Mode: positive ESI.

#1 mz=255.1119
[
84.960 = 2226
158.928 = 1861
176.937 = 879
182.096 = 609 C13H12N+ (loss of C2H3NO2)
186.923 = 668
187.087 = 410 C11H11N2O+ (loss of C4H4O)
195.116 = 471
199.122 = 940 C13H15N2+ (loss of C2O2)
204.933 = 992
209.054 = 457
210.090 = 513 C14H12NO+ (loss of CH3NO)
214.917 = 569
227.082 = 1592 C13H11N2O2+ (loss of C2H4)
227.118 = 6518 C14H15N2O+ (loss of CO)
232.927 = 3008
240.089 = 1817 C14H12N2O2+•
250.938 = 980
255.114 = 9999 precursor
]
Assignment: C15H15N2O2+; most likely C15H14N2O2 as [M+H]+. No structure assigned. A better scan would help confirm this. RT = 4.3 min

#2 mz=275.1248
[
79.055 = 867 C6H7+
81.070 = 744 C6H9+
119.085 = 757 C9H11+
129.170 = 537
133.100 = 709 C10H13+
140.058 = 566
140.924 = 541
155.189 = 663
161.055 = 662
275.126 = 9999 precursor
]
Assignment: Best ion formula, uncertain: C14H20NaO4+. RT = 4.3 min.
Ranked candidates for C14H20O4 [M+Na]+: [4-(prop-2-enoyloxymethyl)cyclohexyl]methyl prop-2-enoate, C=CC(=O)OCC1CCC(COC(=O)C=C)CC1 0.11; COC(=O)C=C(C)C1CCC(C)=CC1C(=O)OC 0.05; other 0.84

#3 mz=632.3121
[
59.073 = 431
60.081 = 591 C3H10N+
86.096 = 2075 C5H12N+
104.107 = 8002 C5H14NO+
105.110 = 343
125.000 = 918
184.073 = 9999
185.076 = 337
]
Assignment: Tentatively the lipid LPC 24:7 (C32H52NO7P, [M+K]+). RT = 4.3 min

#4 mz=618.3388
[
60.081 = 512 C3H10N+
86.096 = 2329 C5H12N+
104.107 = 7724 C5H14NO+
105.110 = 607
125.000 = 748 C2H6O4P+
184.073 = 9999 C5H15NO4P+
185.076 = 682
]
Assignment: C30H53NO10P+; most likely C30H52NO10P as [M+H]+. No structure assigned. Likely class: Glycerophospholipids. RT = 4.3 min

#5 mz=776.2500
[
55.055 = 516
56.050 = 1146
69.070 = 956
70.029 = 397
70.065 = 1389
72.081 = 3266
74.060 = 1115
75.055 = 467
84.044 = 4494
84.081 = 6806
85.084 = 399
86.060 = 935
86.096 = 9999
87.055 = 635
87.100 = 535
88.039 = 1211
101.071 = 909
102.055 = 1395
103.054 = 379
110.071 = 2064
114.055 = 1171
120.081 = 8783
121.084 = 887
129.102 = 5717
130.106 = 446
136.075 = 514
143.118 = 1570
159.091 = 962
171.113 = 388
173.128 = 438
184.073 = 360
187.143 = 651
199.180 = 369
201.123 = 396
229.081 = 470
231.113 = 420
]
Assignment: By mass alone: 159.091 C10H11N2+, 143.118 C7H15N2O+, 136.075 C8H10NO+, 129.102 C6H13N2O+, 120.081 C8H10N+, 114.055 C5H8NO2+, 110.071 C5H8N3+, 102.055 C4H8NO2+, 101.071 C4H9N2O+, 88.039 C3H6NO2+, 87.055 C3H7N2O+, 86.096 C5H12N+, 86.060 C4H8NO+, 84.081 C5H10N+, 84.044 C4H6NO+, 74.060 C3H8NO+, 72.081 C4H10N+, 70.065 C4H8N+, 69.070 C5H9+, 56.050 C3H6N+, 55.055 C4H7+. Formula: undetermined. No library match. RT = 4.4 min

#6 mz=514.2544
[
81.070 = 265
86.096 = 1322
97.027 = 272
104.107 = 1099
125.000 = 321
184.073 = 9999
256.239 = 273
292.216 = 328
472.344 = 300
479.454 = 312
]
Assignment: By mass alone: 104.107 C5H14NO+, 86.096 C5H12N+. Candidate ion formulas, none certain: C25H41NO8P+ (82% of fragment height). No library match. RT = 4.3 min

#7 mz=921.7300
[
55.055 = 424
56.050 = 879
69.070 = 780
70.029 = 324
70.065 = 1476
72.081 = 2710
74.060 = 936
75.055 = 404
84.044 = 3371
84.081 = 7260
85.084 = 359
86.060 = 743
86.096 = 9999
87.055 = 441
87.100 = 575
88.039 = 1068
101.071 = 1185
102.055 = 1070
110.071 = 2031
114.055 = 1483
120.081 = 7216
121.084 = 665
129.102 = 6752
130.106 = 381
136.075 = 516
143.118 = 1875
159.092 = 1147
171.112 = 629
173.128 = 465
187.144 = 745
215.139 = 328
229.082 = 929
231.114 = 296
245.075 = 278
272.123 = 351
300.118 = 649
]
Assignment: By mass alone: 171.112 C8H15N2O2+, 159.092 C10H11N2+, 143.118 C7H15N2O+, 136.075 C8H10NO+, 129.102 C6H13N2O+, 120.081 C8H10N+, 114.055 C5H8NO2+, 110.071 C5H8N3+, 102.055 C4H8NO2+, 101.071 C4H9N2O+, 88.039 C3H6NO2+, 86.096 C5H12N+, 86.060 C4H8NO+, 84.081 C5H10N+, 84.044 C4H6NO+, 74.060 C3H8NO+, 72.081 C4H10N+, 70.065 C4H8N+, 69.070 C5H9+, 56.050 C3H6N+. Formula: undetermined. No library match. RT = 4.3 min

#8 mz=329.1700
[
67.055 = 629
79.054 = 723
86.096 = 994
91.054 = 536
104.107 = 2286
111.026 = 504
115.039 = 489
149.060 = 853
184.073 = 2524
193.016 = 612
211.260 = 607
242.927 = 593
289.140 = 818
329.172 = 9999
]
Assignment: Candidate ion formulas, none certain: C15H25N2O6+ (67% of fragment height). Top candidate: [M+H]+ of C15H24N2O6. If C15H25N2O6+: fragments: 149.060 C9H9O2+, 115.039 C5H7O3+, 104.107 C5H14NO+, 91.054 C7H7+, 86.096 C5H12N+, 79.054 C6H7+, 67.055 C5H7+. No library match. RT = 4.3 min

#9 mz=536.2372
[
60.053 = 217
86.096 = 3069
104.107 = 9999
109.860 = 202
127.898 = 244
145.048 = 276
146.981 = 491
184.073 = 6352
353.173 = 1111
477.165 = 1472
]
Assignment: Losses from the precursor: C3H9N to 477.165. By mass alone: 104.107 C5H14NO+, 86.096 C5H12N+. Candidate ion formulas, none certain: C25H40NNaO8P+ (84% of fragment height). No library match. RT = 4.4 min

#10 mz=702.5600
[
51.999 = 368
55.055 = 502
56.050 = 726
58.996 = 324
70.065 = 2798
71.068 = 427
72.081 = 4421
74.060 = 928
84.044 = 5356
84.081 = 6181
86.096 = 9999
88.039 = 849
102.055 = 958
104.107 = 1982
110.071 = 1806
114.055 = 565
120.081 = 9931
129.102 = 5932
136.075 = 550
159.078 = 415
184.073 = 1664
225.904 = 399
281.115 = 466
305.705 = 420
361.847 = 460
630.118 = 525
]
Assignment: By mass alone: 129.102 C6H13N2O+, 120.081 C8H10N+, 114.055 C5H8NO2+, 110.071 C5H8N3+, 104.107 C5H14NO+, 102.055 C4H8NO2+, 88.039 C3H6NO2+, 86.096 C5H12N+, 84.081 C5H10N+, 84.044 C4H6NO+, 74.060 C3H8NO+, 72.081 C4H10N+, 70.065 C4H8N+, 56.050 C3H6N+, 55.055 C4H7+. Formula: undetermined. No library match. RT = 4.3 min

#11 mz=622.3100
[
60.081 = 305
70.065 = 317
72.081 = 310
79.914 = 202
86.096 = 3398 C5H12N+
104.107 = 9999 C5H14NO+
109.056 = 253
146.981 = 1110 C2H5NaO4P+
184.073 = 4477
439.244 = 1095
563.241 = 412
]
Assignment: Tentatively the lipid PC 22:5;O (C30H50NO9P, [M+Na]+). RT = 4.3 min

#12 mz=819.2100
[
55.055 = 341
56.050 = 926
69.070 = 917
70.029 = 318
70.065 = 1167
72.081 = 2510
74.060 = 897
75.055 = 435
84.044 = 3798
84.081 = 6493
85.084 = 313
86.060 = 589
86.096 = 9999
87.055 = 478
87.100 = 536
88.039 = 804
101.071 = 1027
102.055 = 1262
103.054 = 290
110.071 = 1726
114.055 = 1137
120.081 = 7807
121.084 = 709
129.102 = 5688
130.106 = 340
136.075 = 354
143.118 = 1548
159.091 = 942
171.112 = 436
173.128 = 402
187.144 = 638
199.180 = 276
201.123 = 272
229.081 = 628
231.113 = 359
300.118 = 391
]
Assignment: By mass alone: 159.091 C10H11N2+, 143.118 C7H15N2O+, 129.102 C6H13N2O+, 120.081 C8H10N+, 114.055 C5H8NO2+, 110.071 C5H8N3+, 102.055 C4H8NO2+, 101.071 C4H9N2O+, 88.039 C3H6NO2+, 86.096 C5H12N+, 86.060 C4H8NO+, 84.081 C5H10N+, 84.044 C4H6NO+, 74.060 C3H8NO+, 72.081 C4H10N+, 70.065 C4H8N+, 69.070 C5H9+, 56.050 C3H6N+. Formula: undetermined. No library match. RT = 4.3 min

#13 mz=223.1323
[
79.054 = 341 C6H7+
81.033 = 566 C5H5O+
81.070 = 456 C6H9+
84.959 = 659
91.054 = 585 C7H7+
93.070 = 494 C7H9+
95.049 = 1020 C6H7O+
107.049 = 574 C7H7O+
107.086 = 447 C8H11+
109.065 = 593 C7H9O+
131.085 = 388 C10H11+ (loss of C3H8O3)
137.096 = 371 C9H13O+ (loss of C4H6O2)
149.059 = 388 C9H9O2+ (loss of C4H10O)
149.096 = 337 C10H13O+ (loss of C3H6O2)
176.980 = 727
199.996 = 2049
205.121 = 586 C13H17O2+ (loss of H2O)
223.131 = 9999 precursor
]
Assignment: The ion is C13H19O3+. RT = 4.3 min

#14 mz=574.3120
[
86.096 = 2141 C5H12N+
93.070 = 237
104.107 = 9999 C5H14NO+
105.110 = 250
146.981 = 623 C2H5NaO4P+
184.073 = 362
335.218 = 230
391.245 = 2201 C21H36NaO5+
392.246 = 257
515.237 = 2668 C23H41NaO9P+ (loss of C3H9N)
516.240 = 336
574.306 = 274 precursor
]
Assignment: Tentatively the lipid LPC 18:2;O2 (C26H50NO9P, [M+Na]+). RT = 4.3 min

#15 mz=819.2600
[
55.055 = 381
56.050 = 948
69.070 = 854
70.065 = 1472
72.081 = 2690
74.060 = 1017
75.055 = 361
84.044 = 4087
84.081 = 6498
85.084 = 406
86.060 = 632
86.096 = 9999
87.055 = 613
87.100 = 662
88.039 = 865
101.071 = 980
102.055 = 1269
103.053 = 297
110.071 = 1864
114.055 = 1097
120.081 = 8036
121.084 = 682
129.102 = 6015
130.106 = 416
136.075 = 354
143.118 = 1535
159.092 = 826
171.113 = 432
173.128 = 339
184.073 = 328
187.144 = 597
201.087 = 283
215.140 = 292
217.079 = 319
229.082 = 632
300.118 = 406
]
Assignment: By mass alone: 159.092 C10H11N2+, 143.118 C7H15N2O+, 129.102 C6H13N2O+, 120.081 C8H10N+, 114.055 C5H8NO2+, 110.071 C5H8N3+, 102.055 C4H8NO2+, 101.071 C4H9N2O+, 88.039 C3H6NO2+, 87.055 C3H7N2O+, 86.096 C5H12N+, 86.060 C4H8NO+, 84.081 C5H10N+, 84.044 C4H6NO+, 74.060 C3H8NO+, 72.081 C4H10N+, 70.065 C4H8N+, 69.070 C5H9+, 56.050 C3H6N+. Formula: undetermined. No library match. RT = 4.4 min

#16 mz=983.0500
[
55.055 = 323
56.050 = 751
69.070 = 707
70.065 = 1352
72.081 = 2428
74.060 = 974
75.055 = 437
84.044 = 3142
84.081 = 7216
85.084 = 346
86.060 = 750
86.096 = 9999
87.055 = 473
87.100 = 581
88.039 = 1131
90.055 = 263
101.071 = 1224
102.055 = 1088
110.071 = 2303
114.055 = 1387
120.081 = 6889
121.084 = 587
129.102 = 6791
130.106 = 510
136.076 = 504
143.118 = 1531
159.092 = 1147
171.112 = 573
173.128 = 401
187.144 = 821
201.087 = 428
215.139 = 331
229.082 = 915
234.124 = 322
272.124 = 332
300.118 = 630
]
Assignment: By mass alone: 171.112 C8H15N2O2+, 159.092 C10H11N2+, 143.118 C7H15N2O+, 136.076 C8H10NO+, 129.102 C6H13N2O+, 120.081 C8H10N+, 114.055 C5H8NO2+, 110.071 C5H8N3+, 102.055 C4H8NO2+, 101.071 C4H9N2O+, 88.039 C3H6NO2+, 86.096 C5H12N+, 86.060 C4H8NO+, 84.081 C5H10N+, 84.044 C4H6NO+, 74.060 C3H8NO+, 72.081 C4H10N+, 70.065 C4H8N+, 69.070 C5H9+, 56.050 C3H6N+. Formula: undetermined. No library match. RT = 4.3 min

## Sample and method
Source: Mus musculus
Instrument: Q Exactive
Preparation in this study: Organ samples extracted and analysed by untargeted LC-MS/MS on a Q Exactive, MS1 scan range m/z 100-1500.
Sample: sex: female
Project: ABX 3D Mouse Plates 22-28
